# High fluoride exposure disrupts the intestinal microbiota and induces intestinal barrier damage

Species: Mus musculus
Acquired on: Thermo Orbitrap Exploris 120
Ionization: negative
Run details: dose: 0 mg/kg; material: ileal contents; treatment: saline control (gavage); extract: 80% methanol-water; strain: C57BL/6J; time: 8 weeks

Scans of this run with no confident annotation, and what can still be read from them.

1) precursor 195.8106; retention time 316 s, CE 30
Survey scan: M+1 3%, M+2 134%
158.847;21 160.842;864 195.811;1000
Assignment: Reads as inorganic or metal-containing ion. This scan alone may not settle the call. (p = 0.69)

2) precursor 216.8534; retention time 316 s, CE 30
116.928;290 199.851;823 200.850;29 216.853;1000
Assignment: Reads as inorganic or metal-containing ion. (p = 0.80)

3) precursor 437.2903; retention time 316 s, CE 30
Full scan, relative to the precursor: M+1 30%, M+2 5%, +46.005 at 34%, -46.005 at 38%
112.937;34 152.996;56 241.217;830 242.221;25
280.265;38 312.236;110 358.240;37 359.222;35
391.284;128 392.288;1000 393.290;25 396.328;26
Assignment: The ion is C25H41O6-. This scan alone may not settle the call. Some main peaks are unassigned, so the spectrum may be mixed.

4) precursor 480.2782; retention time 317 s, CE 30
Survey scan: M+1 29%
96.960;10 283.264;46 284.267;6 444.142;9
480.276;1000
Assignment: Best ion formula, uncertain: C26H42NO5S-. Another ion of the same compound would help confirm this. (p = 0.59).
Peaks: 96.960 HO4S-; 283.264 C18H35O2-; 480.276 C26H42NO5S- precursor

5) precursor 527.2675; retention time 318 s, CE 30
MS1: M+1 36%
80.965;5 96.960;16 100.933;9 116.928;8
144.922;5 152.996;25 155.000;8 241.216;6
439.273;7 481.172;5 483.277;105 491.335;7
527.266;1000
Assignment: Mass differences fit CO2 to 483.277. Formula candidates: C27H43O8S-, score 0.14. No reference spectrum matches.

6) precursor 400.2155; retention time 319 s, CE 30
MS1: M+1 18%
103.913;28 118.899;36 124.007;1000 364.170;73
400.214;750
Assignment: Best ion formula, uncertain: C20H34NO5S-. Class: Fatty Acyls. (p = 0.78).
Peaks: 124.007 C2H6NO3S-; 400.214 C20H34NO5S- precursor

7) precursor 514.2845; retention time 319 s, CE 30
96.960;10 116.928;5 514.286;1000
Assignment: Best ion formula, uncertain: C26H44NO7S-. Possibly formed in the source. (p = 0.83).
Peaks: 96.960 HO4S-; 514.286 C26H44NO7S- precursor

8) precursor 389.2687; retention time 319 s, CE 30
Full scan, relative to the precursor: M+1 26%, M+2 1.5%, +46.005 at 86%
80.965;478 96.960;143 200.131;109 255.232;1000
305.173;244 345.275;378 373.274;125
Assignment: Best ion formula, uncertain: C24H37O4-.
